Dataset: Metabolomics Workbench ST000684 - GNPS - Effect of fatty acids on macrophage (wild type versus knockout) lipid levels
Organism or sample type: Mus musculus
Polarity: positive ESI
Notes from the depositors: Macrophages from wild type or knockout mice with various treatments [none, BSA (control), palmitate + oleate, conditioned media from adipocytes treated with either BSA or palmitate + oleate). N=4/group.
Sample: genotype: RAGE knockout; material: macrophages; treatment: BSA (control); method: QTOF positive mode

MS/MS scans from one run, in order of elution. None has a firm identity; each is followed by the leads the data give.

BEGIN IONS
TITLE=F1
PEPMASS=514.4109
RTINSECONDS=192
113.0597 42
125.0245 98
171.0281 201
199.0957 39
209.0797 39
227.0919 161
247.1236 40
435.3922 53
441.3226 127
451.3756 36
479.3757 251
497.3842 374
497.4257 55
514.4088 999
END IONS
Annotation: Ion C29H56NO6+, likely [M+NH4]+ of C29H52O6; structure open. Confidence 0.83.
Assigned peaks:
  113.0597: C6H9O2+
  125.0245: C6H5O3+
  171.0281: C7H7O5+
  199.0957: C10H15O4+
  209.0797: C11H13O4+
  227.0919: C11H15O5+
  441.3226: C25H45O6+ (C4H11N lost)
  451.3756: C28H51O4+ (CH5NO2 lost)
  479.3757: C29H51O5+ (H2O + NH3 lost)
  497.3842: C29H53O6+ (NH3 lost)
  514.4088: C29H56NO6+ precursor

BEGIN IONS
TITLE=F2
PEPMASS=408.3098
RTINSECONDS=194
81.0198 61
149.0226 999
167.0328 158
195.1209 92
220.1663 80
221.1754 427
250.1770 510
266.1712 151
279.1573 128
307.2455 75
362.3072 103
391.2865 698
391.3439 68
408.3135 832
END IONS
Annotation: Ion C24H42NO4+, likely [M+NH4]+ of C24H38O4; structure open. Class: Benzene and substituted derivatives. Confidence 0.85.
Assigned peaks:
  149.0226: C8H5O3+
  167.0328: C8H7O4+
  221.1754: C11H25O4+
  279.1573: C16H23O4+
  362.3072: C23H40NO2+ (CH2O2 lost)
  391.2865: C24H39O4+ (NH3 lost)
  408.3135: C24H42NO4+ precursor
Possible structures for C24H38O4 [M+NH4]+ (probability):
  Bis(2-ethylhexyl) terephthalate, CCCCC(CC)COC(=O)c1ccc(C(=O)OCC(CC)CCCC)cc1: 0.30
  bis(2-ethylhexyl) benzene-1,3-dicarboxylate, CCCCC(CC)COC(=O)c1cccc(C(=O)OCC(CC)CCCC)c1: 0.09
  dioctyl benzene-1,4-dicarboxylate, CCCCCCCCOC(=O)c1ccc(C(=O)OCCCCCCCC)cc1: 0.06
  bis(6-methylheptyl) benzene-1,3-dicarboxylate, CC(C)CCCCCOC(=O)c1cccc(C(=O)OCCCCCC(C)C)c1: 0.04
  dioctyl benzene-1,3-dicarboxylate, CCCCCCCCOC(=O)c1cccc(C(=O)OCCCCCCCC)c1: 0.04
  something else: 0.47

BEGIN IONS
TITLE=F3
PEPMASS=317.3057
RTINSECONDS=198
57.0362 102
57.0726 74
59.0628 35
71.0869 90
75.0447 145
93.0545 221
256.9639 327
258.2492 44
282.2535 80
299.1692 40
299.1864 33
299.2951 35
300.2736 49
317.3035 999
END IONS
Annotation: The ion is C19H41O3+.

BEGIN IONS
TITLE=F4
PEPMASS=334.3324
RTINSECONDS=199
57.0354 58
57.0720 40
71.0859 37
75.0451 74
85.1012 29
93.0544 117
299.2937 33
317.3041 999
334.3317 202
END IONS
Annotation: Tentatively the lipid MG O-16:0 (C19H40O3, [M+NH4]+). Confidence 0.68.
Assigned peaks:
  75.0451: C3H7O2+
  93.0544: C3H9O3+
  317.3041: C19H41O3+ (NH3 lost)
  334.3317: C19H44NO3+ precursor

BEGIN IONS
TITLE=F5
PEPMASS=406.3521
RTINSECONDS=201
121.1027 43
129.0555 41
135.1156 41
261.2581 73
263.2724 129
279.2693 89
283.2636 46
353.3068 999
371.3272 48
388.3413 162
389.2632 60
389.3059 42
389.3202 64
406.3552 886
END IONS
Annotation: Ion formula probably C22H48NO5+. Another ion of the same compound would help confirm this. Confidence 0.56.
Assigned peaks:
  129.0555: C6H9O3+
  261.2581: C19H33+
  263.2724: C19H35+
  279.2693: C19H35O+
  353.3068: C22H41O3+ (2 H2O + NH3 lost)
  388.3413: C22H46NO4+ (H2O lost)
  406.3552: C22H48NO5+ precursor

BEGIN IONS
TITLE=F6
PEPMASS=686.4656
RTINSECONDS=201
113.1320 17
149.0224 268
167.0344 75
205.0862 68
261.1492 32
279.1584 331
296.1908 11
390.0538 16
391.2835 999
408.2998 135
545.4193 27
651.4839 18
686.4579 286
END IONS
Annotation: Ion formula probably C40H64NO8+. Another ion of the same compound would help confirm this. Confidence 0.52.
Assigned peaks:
  149.0224: C8H5O3+
  167.0344: C8H7O4+
  205.0862: C12H13O3+
  279.1584: C16H23O4+
  391.2835: C24H39O4+
  408.2998: C28H40O2+•
  686.4579: C40H64NO8+ precursor

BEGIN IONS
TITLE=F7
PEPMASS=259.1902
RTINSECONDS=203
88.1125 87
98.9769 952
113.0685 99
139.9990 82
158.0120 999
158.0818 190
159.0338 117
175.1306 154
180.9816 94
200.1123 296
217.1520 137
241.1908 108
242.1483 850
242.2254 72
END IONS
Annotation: Small ions: 88.1125 C5H14N+. No confident formula. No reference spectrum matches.

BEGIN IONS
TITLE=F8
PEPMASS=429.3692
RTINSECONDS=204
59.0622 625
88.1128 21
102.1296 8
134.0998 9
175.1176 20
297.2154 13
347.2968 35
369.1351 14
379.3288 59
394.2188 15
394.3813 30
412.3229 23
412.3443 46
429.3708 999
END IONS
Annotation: The ion is C24H49N2O4+. Another ion of the same compound would help confirm this.

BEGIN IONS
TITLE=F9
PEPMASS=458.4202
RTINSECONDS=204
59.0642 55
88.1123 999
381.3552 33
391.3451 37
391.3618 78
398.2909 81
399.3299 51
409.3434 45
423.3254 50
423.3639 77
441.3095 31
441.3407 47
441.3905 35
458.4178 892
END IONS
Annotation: Small ions: 88.1123 C5H14N+. Formula candidates: C27H56NO4+ (score 0.42, explains 35%). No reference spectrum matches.

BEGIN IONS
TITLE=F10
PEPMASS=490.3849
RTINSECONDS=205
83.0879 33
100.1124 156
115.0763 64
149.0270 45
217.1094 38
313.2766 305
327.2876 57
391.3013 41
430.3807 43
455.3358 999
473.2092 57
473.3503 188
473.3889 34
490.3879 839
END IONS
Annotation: Small ions: 115.0763 C6H11O2+, 100.1124 C6H14N+. No confident formula. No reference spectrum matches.

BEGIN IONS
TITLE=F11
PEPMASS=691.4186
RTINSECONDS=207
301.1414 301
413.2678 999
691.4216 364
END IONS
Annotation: Ion formula probably C40H60NaO8+. A better scan would help confirm this. Confidence 0.88.

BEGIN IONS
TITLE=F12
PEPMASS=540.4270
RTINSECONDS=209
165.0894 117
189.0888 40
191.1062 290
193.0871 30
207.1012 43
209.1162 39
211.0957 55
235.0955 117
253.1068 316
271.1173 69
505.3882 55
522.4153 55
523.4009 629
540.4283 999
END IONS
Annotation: Ion formula probably C31H58NO6+. Confidence 0.69.
Assigned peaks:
  191.1062: C12H15O2+
  193.0871: C11H13O3+
  207.1012: C12H15O3+
  209.1162: C12H17O3+
  211.0957: C11H15O4+
  235.0955: C13H15O4+
  253.1068: C13H17O5+
  271.1173: C13H19O6+
  505.3882: C31H53O5+ (H2O + NH3 lost)
  522.4153: C31H56NO5+ (H2O lost)
  523.4009: C31H55O6+ (NH3 lost)
  540.4283: C31H58NO6+ precursor

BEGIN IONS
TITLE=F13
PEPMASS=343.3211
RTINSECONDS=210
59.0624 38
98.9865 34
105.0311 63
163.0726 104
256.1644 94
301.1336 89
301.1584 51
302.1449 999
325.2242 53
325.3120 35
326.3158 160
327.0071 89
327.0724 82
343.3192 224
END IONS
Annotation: The ion is C21H43O3+. Much of the strong signal is not assigned to this ion.

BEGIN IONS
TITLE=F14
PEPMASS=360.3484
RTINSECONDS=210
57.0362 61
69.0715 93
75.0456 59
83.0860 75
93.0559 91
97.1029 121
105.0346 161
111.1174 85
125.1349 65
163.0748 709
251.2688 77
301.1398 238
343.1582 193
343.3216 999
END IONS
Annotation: Ion formula probably C21H46NO3+. Another ion of the same compound would help confirm this.

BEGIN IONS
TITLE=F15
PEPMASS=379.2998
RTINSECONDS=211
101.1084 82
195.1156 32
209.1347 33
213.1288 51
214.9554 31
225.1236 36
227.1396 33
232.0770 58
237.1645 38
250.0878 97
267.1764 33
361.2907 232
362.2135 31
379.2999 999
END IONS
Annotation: Ion formula probably C27H39O+.

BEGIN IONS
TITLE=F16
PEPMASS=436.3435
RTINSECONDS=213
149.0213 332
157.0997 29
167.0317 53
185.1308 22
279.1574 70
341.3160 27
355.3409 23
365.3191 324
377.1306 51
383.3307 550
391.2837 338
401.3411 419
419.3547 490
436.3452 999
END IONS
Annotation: The ion is C26H46NO4+. A better scan would help confirm this. Much of the strong signal is not assigned to this ion.

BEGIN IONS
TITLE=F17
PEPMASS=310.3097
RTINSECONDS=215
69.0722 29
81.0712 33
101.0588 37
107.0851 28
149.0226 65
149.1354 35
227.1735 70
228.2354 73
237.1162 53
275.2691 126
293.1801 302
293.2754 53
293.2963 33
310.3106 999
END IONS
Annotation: Ion formula probably C20H40NO+. A better scan would help confirm this.

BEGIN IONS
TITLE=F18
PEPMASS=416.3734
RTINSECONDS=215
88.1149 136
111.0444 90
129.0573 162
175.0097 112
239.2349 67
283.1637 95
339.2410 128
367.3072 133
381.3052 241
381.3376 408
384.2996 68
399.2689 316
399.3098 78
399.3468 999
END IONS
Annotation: Neutral losses: NH3 to 399.3468, H2O + NH3 to 381.3376. No confident formula. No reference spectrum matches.

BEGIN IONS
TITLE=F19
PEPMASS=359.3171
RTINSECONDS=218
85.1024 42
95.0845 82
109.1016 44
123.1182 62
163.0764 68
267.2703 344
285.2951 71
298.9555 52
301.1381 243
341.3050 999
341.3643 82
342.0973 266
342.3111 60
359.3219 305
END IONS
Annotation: Probably MG 18:0, C21H42O4, as [M+H]+. Confidence 0.74.
Assigned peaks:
  95.0845: C7H11+
  109.1016: C8H13+
  341.3050: C21H41O3+ (H2O lost)

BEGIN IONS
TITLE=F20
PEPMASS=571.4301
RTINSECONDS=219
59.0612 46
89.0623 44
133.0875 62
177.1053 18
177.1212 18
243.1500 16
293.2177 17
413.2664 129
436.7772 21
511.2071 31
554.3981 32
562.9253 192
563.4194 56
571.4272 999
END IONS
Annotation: Small ions: 59.0612 C2H7N2+. No confident formula. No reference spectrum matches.

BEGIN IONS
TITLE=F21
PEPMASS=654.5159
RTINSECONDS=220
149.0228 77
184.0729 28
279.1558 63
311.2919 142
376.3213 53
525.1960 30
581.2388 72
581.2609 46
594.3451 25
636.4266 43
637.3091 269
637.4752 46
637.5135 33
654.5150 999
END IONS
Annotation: Ion formula probably C34H72NO10+.

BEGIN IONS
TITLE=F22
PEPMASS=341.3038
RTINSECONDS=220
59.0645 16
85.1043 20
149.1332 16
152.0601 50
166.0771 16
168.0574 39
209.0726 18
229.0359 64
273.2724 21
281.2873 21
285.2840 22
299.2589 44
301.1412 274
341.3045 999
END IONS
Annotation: Ion formula probably C21H41O3+. A better scan would help confirm this.

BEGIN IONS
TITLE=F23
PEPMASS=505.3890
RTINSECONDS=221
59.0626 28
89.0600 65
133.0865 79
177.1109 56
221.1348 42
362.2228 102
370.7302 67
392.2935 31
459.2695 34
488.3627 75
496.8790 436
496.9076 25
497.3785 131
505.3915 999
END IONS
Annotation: Neutral losses: NH3 to 488.3627. Small ions: 133.0865 C6H13O3+, 89.0600 C4H9O2+. Commonly read as 133.0865 (polyethylene glycol unit), though other structures fit. No confident formula. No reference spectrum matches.

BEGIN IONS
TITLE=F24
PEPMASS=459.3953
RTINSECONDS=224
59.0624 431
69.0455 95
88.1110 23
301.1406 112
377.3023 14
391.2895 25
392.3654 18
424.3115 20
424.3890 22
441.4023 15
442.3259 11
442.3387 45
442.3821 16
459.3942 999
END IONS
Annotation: Small ions: 88.1110 C5H14N+, 69.0455 C3H5N2+. No confident formula. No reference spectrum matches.

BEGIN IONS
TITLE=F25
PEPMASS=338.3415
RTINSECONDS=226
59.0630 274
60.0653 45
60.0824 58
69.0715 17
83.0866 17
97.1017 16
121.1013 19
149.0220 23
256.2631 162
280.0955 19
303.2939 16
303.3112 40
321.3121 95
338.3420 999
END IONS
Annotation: Ion formula probably C22H44NO+. This spectrum alone may not be enough to confirm it.

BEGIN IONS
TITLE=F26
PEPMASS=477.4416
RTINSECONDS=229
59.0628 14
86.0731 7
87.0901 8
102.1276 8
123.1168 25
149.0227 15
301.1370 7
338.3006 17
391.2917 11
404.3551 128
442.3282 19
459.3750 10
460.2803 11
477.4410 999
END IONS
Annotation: Small ions: 123.1168 C9H15+, 102.1276 C6H16N+. Formula candidates: C30H57N2O2+ (score 0.15, explains 38%). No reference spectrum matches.

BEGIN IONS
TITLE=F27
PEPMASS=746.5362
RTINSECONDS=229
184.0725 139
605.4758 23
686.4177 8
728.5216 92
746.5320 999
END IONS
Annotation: Tentatively the lipid PC 32:2;O (C40H76NO9P, [M+H]+). Confidence 0.57.
Assigned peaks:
  184.0725: C5H15NO4P+
  605.4758: C37H65O6+
  728.5216: C40H75NO8P+ (H2O lost)
  746.5320: C40H77NO9P+ precursor

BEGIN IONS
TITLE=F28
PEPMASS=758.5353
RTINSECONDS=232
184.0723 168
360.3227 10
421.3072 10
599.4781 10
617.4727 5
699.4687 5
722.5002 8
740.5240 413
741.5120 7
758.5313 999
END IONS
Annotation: Tentatively the lipid PE 36:3;O (C41H76NO9P, [M+H]+). Confidence 0.57.
Assigned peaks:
  184.0723: C5H15NO4P+
  740.5240: C41H75NO8P+ (H2O lost)
  758.5313: C41H77NO9P+ precursor

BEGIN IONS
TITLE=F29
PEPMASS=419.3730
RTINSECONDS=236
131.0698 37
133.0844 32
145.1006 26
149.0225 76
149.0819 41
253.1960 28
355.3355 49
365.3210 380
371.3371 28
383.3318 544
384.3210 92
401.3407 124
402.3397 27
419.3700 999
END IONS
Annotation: Ion formula probably C24H51O5+. Another ion of the same compound would help confirm this.
